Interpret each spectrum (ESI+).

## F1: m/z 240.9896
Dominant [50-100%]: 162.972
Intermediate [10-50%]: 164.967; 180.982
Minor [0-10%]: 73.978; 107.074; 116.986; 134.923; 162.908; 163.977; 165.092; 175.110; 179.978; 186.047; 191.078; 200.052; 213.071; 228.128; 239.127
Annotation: Likely inorganic or metal-containing ion. This scan alone may not settle the call. It comes off at 159 s.

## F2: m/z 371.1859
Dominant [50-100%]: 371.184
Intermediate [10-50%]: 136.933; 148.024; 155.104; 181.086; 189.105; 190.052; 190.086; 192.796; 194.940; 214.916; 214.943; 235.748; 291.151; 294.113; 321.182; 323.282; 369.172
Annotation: Tentative composition C20H28NaO5+. This scan alone may not settle the call. Much of the strong signal is not assigned to this ion. It comes off at 187 s.

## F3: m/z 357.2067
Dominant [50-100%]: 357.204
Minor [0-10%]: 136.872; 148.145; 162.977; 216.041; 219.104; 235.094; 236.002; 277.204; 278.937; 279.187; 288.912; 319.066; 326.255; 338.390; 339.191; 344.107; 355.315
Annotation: Tentative composition C20H30NaO4+. This ion alone may not settle the call. It comes off at 244 s.

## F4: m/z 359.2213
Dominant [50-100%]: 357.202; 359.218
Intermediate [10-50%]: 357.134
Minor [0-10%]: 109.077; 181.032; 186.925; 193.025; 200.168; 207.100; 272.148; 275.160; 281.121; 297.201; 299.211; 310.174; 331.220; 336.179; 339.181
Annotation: Tentative composition C22H31O4+. This ion alone may not settle the call. It comes off at 264 s.

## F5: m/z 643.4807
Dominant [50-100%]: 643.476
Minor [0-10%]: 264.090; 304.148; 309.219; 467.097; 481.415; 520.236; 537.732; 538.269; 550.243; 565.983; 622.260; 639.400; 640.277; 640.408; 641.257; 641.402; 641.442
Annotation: Tentative composition C34H68NaO9+. This ion alone may not settle the call. It comes off at 404 s.

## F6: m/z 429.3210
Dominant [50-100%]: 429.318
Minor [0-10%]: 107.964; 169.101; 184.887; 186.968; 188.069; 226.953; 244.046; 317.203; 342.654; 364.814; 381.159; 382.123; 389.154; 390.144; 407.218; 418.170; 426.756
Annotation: Tentative composition C22H46NaO6+. This ion alone may not settle the call. It comes off at 410 s.

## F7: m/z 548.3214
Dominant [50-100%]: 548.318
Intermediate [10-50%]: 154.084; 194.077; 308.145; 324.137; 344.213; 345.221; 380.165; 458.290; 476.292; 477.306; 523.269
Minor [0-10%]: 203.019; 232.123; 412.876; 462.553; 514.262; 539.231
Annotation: C28H47NNaO8+; most likely C28H47NO8 as [M+Na]+. No structure assigned. This scan alone may not settle the call. It comes off at 418 s.
Candidates for C28H47NO8 [M+Na]+, with the chance of each: Tumonoic Acid B, CCCCCCCC=C(C)C(O)C(C)C(=O)N1CCCC1C(=O)OC(C(=O)OC(C)C(=O)O)C(C)CC (40%); not listed (60%)
Annotated peaks: 154.084: C6H13NNaO2+; 194.077: C8H13NNaO3+; 203.019: C7H7O7+; 308.145: C14H23NNaO5+; 380.165: C17H27NNaO7+; 548.318: C28H47NNaO8+ (precursor)

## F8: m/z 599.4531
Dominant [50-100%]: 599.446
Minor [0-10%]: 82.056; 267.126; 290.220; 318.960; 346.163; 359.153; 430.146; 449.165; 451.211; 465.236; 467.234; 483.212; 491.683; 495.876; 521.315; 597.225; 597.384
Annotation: Tentative composition C32H64NaO8+. This ion alone may not settle the call. It comes off at 439 s.

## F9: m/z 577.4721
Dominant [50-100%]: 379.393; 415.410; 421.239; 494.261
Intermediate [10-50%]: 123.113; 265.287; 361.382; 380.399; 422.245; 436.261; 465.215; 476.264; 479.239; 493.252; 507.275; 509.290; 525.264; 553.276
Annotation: Likely CC(O)CCCCCCCCCCCCCCCCCCCCCC(O)CCOC1OC(CO)C(O)C(O)C1O or a close isomer (C32H64O8, [M+H]+). Much of the strong signal is not assigned to this ion. It comes off at 439 s.

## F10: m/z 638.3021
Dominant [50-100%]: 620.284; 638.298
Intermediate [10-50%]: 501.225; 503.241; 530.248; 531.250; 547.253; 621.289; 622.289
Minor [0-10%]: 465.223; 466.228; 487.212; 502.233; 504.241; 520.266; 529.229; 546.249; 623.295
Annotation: Tentative composition C36H40N5O6+. It comes off at 478 s.
Annotated peaks: 531.250: C31H35N2O6+; 546.249: C33H32N5O3+ (C3H8O3 lost); 620.284: C36H38N5O5+ (H2O lost); 638.298: C36H40N5O6+ (precursor)

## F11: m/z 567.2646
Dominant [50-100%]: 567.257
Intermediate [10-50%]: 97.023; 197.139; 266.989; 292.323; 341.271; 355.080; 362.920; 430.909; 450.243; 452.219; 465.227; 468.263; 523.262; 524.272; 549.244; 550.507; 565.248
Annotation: Tentative composition C33H35N4O5+. This scan alone may not settle the call. It comes off at 478 s.

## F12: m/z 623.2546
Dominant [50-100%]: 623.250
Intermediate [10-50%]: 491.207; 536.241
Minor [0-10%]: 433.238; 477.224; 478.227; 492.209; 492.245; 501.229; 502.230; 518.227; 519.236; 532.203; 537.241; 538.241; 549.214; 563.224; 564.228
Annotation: Tentative composition C35H35N4O7+. It comes off at 488 s.
Candidates for C35H34N4O7 [M+H]+, with the chance of each: C=CC1=C(C)C2=NC1=CC1=NC(=CC3=NC4=C(C5=NC(=C2)C(C)C5CCC(=O)O)C(O)(C(=O)OC)OC(=O)C4=C3C)C(CC)=C1C (in silico) (12%); not listed (88%)
Annotated peaks: 502.230: C29H32N3O5+; 532.203: C29H30N3O7+ (C6H5N lost); 549.214: C32H29N4O5+ (C3H6O2 lost); 563.224: C33H31N4O5+ (C2H4O2 lost); 623.250: C35H35N4O7+ (precursor)

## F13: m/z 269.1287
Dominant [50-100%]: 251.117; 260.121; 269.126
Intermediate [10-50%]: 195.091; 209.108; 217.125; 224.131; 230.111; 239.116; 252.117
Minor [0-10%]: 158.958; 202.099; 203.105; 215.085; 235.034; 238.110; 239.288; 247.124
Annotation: Tentative composition C16H17N2O2+. It comes off at 502 s.
Annotated peaks: 195.091: C13H11N2+ (C3H6O2 lost); 203.105: C13H15O2+ (C3H2N2 lost); 209.108: C14H13N2+ (C2H4O2 lost); 239.116: C15H15N2O+ (CH2O lost); 251.117: C16H15N2O+ (H2O lost); 269.126: C16H17N2O2+ (precursor)

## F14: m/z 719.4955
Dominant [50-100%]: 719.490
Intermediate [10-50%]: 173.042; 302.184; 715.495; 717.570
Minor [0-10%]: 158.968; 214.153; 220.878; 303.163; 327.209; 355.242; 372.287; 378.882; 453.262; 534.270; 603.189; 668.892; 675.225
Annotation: Tentative composition C36H72NaO12+. This ion alone may not settle the call. It comes off at 510 s.

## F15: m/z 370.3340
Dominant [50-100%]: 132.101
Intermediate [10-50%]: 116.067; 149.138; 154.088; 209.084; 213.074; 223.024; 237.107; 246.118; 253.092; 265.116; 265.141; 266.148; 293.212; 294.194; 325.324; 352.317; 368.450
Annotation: Tentative composition C22H44NO3+. This scan alone may not settle the call. Much of the strong signal is not assigned to this ion. It comes off at 524 s.

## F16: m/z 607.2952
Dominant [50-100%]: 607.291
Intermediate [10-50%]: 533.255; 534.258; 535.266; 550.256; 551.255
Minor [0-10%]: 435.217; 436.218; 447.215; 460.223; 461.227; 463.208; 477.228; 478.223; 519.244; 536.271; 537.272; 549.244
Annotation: Tentative composition C36H39N4O5+. This ion alone may not settle the call. It comes off at 540 s.
Annotated peaks: 519.244: C32H31N4O3+ (C4H8O2 lost); 533.255: C33H33N4O3+ (C3H6O2 lost); 535.266: C33H35N4O3+ (C3H4O2 lost); 550.256: C35H36NO5+ (CH3N3 lost); 551.255: C34H35N2O5+ (C2H4N2 lost); 607.291: C36H39N4O5+ (precursor)

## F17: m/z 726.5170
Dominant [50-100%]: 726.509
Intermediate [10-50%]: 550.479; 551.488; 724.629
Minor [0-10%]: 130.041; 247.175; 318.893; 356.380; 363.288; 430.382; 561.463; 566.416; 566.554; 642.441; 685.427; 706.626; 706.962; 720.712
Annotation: Tentative composition C38H73NNaO10+. This ion alone may not settle the call. It comes off at 598 s.

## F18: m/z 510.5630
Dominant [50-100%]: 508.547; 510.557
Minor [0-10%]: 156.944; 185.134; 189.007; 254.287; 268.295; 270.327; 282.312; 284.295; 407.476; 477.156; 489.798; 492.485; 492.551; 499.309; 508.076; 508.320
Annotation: Tentative composition C34H72NO+. This scan alone may not settle the call. It comes off at 601 s.

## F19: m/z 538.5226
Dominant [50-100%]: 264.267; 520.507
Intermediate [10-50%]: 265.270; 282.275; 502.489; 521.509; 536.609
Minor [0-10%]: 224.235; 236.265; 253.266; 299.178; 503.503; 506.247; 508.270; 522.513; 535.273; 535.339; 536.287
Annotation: C34H68NO3+; most likely C34H67NO3 as [M+H]+. No structure assigned. It comes off at 607 s.
Annotated peaks: 224.235: C15H30N+; 264.267: C18H34N+; 520.507: C34H66NO2+ (H2O lost)

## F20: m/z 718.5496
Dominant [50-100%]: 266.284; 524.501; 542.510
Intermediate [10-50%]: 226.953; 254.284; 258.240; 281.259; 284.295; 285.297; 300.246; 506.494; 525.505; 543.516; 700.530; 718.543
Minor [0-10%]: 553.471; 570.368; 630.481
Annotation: Tentatively CCCCCCCCCCCCCCCC(O)C(COC1OC(C(=O)O)C(O)C(O)C1O)NC(=O)C(O)CCCCCCCCCCCCC or a related isomer (C39H75NO10, [M+H]+). It comes off at 615 s.
Candidates for C39H75NO10 [M+H]+, with the chance of each: CCCCCCCCCCCCCCCC(O)C(COC1OC(C(=O)O)C(O)C(O)C1O)NC(=O)C(O)CCCCCCCCCCCCC (68%); not listed (32%)
Annotated peaks: 254.284: C17H36N+; 258.240: C15H32NO2+; 266.284: C18H36N+; 284.295: C18H38NO+; 506.494: C33H64NO2+; 524.501: C33H66NO3+; 542.510: C33H68NO4+; 700.530: C39H74NO9+ (H2O lost); 718.543: C39H76NO10+ (precursor)

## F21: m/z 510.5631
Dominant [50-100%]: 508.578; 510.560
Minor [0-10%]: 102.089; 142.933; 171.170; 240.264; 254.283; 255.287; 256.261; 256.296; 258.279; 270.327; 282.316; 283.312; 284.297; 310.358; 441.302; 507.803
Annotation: Tentative composition C34H72NO+. This scan alone may not settle the call. It comes off at 647 s.

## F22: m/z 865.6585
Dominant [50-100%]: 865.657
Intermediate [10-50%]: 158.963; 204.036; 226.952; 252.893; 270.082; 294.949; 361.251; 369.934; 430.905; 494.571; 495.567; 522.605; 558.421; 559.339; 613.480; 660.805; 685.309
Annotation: Tentative composition C54H89O8+. This ion alone may not settle the call. It comes off at 665 s.

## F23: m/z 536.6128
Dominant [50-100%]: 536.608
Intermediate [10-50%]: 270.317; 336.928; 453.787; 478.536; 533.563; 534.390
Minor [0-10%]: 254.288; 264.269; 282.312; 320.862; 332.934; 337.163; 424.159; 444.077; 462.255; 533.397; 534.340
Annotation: Tentative composition C37H78N+. It comes off at 673 s.

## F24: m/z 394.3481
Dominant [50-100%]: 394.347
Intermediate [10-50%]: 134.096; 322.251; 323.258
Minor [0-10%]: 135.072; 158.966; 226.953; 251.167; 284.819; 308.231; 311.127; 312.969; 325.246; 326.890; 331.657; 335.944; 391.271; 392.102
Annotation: Tentatively DODPA, CC(C)(C)CC(C)(C)c1ccc(Nc2ccc(C(C)(C)CC(C)(C)C)cc2)cc1 (C28H43N, [M+H]+). It comes off at 674 s.

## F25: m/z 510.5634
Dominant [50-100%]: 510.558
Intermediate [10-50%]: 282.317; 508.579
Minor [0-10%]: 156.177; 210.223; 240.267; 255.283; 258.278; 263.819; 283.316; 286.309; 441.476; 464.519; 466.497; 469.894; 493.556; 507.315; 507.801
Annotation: The ion is C34H72NO+. This scan alone may not settle the call. It comes off at 715 s.

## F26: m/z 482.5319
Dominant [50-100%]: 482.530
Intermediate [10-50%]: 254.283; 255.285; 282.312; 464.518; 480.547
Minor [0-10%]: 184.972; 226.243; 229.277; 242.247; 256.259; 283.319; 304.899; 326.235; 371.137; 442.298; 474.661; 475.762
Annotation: The ion is C32H68NO+. This scan alone may not settle the call. It comes off at 741 s.

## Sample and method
Organism: Cyanobacteria
Acquired on: maXis
Preparation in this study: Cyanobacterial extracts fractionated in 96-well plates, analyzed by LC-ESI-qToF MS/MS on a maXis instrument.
Method: LC-ESI-qToF MS/MS, maXis
Study: Cyanobacteria
